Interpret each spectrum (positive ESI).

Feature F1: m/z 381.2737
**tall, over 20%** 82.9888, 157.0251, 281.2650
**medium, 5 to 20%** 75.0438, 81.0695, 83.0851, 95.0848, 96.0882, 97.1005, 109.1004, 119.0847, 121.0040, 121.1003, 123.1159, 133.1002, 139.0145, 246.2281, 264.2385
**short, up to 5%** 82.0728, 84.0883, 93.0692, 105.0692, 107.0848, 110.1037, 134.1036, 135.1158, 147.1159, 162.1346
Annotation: Small ions: 133.1002 C10H13+, 123.1159 C9H15+, 121.1003 C9H13+, 119.0847 C9H11+, 109.1004 C8H13+, 97.1005 C7H13+, 95.0848 C7H11+, 83.0851 C6H11+, 81.0695 C6H9+, 75.0438 C3H7O2+. Formula candidates: C19H42O5P+ (76% of fragment height). Eluted at 620 s.

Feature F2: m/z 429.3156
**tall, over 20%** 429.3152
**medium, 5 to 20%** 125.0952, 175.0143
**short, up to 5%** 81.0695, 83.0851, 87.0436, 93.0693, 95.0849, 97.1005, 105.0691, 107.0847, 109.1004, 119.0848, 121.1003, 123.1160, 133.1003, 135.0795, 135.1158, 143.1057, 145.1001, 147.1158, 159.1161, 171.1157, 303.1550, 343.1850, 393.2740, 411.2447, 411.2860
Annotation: Small ions: 171.1157 C13H15+, 159.1161 C12H15+, 147.1158 C11H15+, 145.1001 C11H13+, 143.1057 C8H15O2+, 135.1158 C10H15+, 135.0795 C9H11O+, 133.1003 C10H13+, 125.0952 C8H13O+, 123.1160 C9H15+, 121.1003 C9H13+, 119.0848 C9H11+, 109.1004 C8H13+, 107.0847 C8H11+, 105.0691 C8H9+, 97.1005 C7H13+, 95.0849 C7H11+, 93.0693 C7H9+, 87.0436 C4H7O2+, 83.0851 C6H11+, 81.0695 C6H9+. Formula candidates: C22H46NaO6+ (87% of fragment height). Eluted at 629 s.

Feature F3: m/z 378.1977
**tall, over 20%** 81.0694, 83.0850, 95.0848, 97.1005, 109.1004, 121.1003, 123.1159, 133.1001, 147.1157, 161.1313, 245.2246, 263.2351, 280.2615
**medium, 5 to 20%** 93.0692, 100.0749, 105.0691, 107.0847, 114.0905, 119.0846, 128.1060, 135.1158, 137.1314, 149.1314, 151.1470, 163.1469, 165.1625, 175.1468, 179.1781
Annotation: Small ions: 165.1625 C12H21+, 163.1469 C12H19+, 161.1313 C12H17+, 151.1470 C11H19+, 149.1314 C11H17+, 147.1157 C11H15+, 137.1314 C10H17+, 135.1158 C10H15+, 133.1001 C10H13+, 128.1060 C7H14NO+, 123.1159 C9H15+, 121.1003 C9H13+, 119.0846 C9H11+, 114.0905 C6H12NO+, 109.1004 C8H13+, 107.0847 C8H11+, 105.0691 C8H9+, 100.0749 C5H10NO+, 97.1005 C7H13+, 95.0848 C7H11+, 93.0692 C7H9+, 83.0850 C6H11+, 81.0694 C6H9+. Eluted at 621 s.

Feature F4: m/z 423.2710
**tall, over 20%** 149.0223 [C8H5O3+]
**medium, 5 to 20%** 109.1004 [C8H13+], 127.1108 [C8H15O+], 167.0327 [C8H7O4+]
**short, up to 5%** 181.0246
Annotation: Ion formula probably C24H39O6+. (p = 0.68). Eluted at 620 s.

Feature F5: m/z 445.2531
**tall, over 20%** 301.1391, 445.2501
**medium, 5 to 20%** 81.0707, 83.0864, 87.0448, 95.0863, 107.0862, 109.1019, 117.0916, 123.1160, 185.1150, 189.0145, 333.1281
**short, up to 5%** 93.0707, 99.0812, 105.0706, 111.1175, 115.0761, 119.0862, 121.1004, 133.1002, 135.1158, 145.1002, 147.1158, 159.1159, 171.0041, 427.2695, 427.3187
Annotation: Small ions: 159.1159 C12H15+, 147.1158 C11H15+, 145.1002 C11H13+, 135.1158 C10H15+, 133.1002 C10H13+, 123.1160 C9H15+, 121.1004 C9H13+. Eluted at 625 s.

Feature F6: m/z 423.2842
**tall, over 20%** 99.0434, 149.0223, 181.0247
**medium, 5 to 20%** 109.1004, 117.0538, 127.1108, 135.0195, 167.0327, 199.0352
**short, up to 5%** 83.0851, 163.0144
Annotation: Formula candidates: C21H44O6P+ (98% of fragment height); C26H40NaO3+ (90% of fragment height). Top candidate: [M+H]+ of C21H43O6P. If C21H44O6P+: main product ions: 199.0352 C5H12O6P+, 181.0247 C5H10O5P+, 135.0195 C4H8O3P+, 127.1108 C8H15O+, 117.0538 C5H9O3+, 109.1004 C8H13+, 99.0434 C5H7O2+. Eluted at 622 s.

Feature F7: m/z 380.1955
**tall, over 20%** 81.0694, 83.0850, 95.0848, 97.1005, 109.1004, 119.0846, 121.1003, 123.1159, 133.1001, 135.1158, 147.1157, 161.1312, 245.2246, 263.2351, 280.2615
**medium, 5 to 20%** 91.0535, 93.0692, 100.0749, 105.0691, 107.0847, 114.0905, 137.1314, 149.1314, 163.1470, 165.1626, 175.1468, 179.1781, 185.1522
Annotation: Small ions: 165.1626 C12H21+, 163.1470 C12H19+, 161.1312 C12H17+, 149.1314 C11H17+, 147.1157 C11H15+, 137.1314 C10H17+, 135.1158 C10H15+, 133.1001 C10H13+, 123.1159 C9H15+, 121.1003 C9H13+, 119.0846 C9H11+, 114.0905 C6H12NO+, 109.1004 C8H13+, 107.0847 C8H11+, 105.0691 C8H9+, 100.0749 C5H10NO+, 97.1005 C7H13+, 95.0848 C7H11+, 93.0692 C7H9+, 91.0535 C7H7+, 83.0850 C6H11+, 81.0694 C6H9+. Eluted at 621 s.

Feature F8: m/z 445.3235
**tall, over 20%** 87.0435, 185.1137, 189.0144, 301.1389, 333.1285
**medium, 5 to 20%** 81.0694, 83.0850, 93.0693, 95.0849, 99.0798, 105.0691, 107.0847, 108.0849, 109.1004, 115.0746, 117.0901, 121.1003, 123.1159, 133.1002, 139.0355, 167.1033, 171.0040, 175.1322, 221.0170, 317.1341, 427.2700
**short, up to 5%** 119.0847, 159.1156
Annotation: Ion formula probably C23H45N2O6+. This scan alone may not settle the call. Eluted at 624 s.

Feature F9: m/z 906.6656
**tall, over 20%** 115.0746 [C6H11O2+], 117.0902 [C6H13O2+], 175.1317 [C9H19O3+]
**medium, 5 to 20%** 87.0435 [C4H7O2+], 99.0798 [C6H11O+], 101.0954 [C6H13O+], 233.1732 [C12H25O4+]
**short, up to 5%** 81.0695, 97.0642 [C6H9O+], 157.1212 [C9H17O2+], 159.1369, 291.2145, 447.3443
Annotation: Likely CC(O)COC(C)COC(C)COC(C)COC(C)COC(C)COC(C)COC(C)COC(C)COC(C)COC(C)COC(C)COC(C)COC(C)COC(C)CO (C45H92O16, [M+NH4]+). Likely class: Organooxygen compounds. (p = 0.77). Eluted at 621 s.
Chance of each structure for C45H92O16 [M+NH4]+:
  CC(O)COC(C)COC(C)COC(C)COC(C)COC(C)COC(C)COC(C)COC(C)COC(C)COC(C)COC(C)COC(C)COC(C)COC(C)CO, p=77%
  something else, p=23%

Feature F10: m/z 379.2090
**tall, over 20%** 129.0172 [C5H5O4+], 149.0222 [C8H5O3+]
**medium, 5 to 20%** 101.0590 [C5H9O2+], 119.0694 [C5H11O3+], 130.0206, 147.0277 [C5H7O5+], 185.0795 [C9H13O4+], 186.0828, 260.1555
**short, up to 5%** 85.1006, 148.0311, 157.0121, 259.1520
Annotation: Ion C21H31O6+, likely [M+H]+ of C21H30O6; structure open. Another ion of the same compound would help confirm this. (p = 0.85). Eluted at 625 s.

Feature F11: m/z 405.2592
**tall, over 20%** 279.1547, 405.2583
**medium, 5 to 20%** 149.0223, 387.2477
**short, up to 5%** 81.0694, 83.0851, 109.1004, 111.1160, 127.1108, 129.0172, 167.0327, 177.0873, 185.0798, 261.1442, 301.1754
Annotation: Losses from the precursor: H2O to 387.2477. Small ions: 127.1108 C8H15O+, 109.1004 C8H13+. Formula candidates: C22H38NaO5+ (98% of fragment height). Eluted at 625 s.

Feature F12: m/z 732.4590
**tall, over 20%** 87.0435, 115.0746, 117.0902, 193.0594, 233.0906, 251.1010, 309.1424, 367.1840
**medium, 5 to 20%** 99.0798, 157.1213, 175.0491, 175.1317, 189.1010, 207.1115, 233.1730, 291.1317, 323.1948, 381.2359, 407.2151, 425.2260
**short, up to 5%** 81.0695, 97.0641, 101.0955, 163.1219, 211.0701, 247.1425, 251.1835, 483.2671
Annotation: Formula candidates: C36H66N3O12+ (97% of fragment height). If C36H66N3O12+: fragment formulas: 425.2260 C21H33N2O7+, 381.2359 C20H33N2O5+, 367.1840 C18H27N2O6+, 323.1948 C17H27N2O4+, 309.1424 C15H21N2O5+, 291.1317 C15H19N2O4+, 251.1835 C12H27O5+, 251.1010 C12H15N2O4+, 247.1425 C14H19N2O2+, 233.1730 C12H25O4+, 233.0906 C12H13N2O3+, 211.0701 C9H11N2O4+, 207.1115 C11H15N2O2+, 193.0594 C9H9N2O3+, 189.1010 C11H13N2O+, 175.1317 C9H19O3+, 175.0491 C9H7N2O2+, 157.1213 C9H17O2+, 117.0902 C6H13O2+, 115.0746 C6H11O2+, 99.0798 C6H11O+, 97.0641 C6H9O+, 87.0435 C4H7O2+. Eluted at 624 s.

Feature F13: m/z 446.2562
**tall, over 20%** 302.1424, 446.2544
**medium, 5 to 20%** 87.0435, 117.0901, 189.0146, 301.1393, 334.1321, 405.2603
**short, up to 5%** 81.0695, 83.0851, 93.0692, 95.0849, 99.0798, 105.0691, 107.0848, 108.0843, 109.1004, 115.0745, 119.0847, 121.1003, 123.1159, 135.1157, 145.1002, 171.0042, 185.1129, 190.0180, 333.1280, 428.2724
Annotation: Small ions: 145.1002 C11H13+, 135.1157 C10H15+, 123.1159 C9H15+, 121.1003 C9H13+, 119.0847 C9H11+, 117.0901 C6H13O2+, 115.0745 C6H11O2+, 109.1004 C8H13+, 107.0848 C8H11+, 105.0691 C8H9+, 99.0798 C6H11O+, 95.0849 C7H11+, 93.0692 C7H9+, 87.0435 C4H7O2+, 83.0851 C6H11+, 81.0695 C6H9+. Eluted at 624 s.

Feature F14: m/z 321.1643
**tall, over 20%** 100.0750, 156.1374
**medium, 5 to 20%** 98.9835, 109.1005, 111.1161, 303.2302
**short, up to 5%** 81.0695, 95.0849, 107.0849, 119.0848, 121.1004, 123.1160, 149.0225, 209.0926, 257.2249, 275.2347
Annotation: Ion formula probably C16H26NaO5+. The call may need more than this one scan. Some main peaks are unassigned, so the spectrum may be mixed. Eluted at 631 s.

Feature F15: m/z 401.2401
**tall, over 20%** 176.9912 [C3H7NaO5P+], 289.1157 [C11H23NaO5P+], 401.2384 [C19H39NaO5P+ precursor]
**medium, 5 to 20%** 158.9809 [C3H5NaO4P+]
Annotation: Ion C19H39NaO5P+, likely [M+Na]+ of C19H39O5P; structure open. (p = 0.74). Eluted at 634 s.

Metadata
Source given for the study: environmental samples
MS platform: Q Exactive
Preparation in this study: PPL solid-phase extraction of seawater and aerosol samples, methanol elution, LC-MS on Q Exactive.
Time: bloom 2B
Extract: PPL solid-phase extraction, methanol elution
Title: IIN - MART2018 Sea Spray Aerosol
Keywords: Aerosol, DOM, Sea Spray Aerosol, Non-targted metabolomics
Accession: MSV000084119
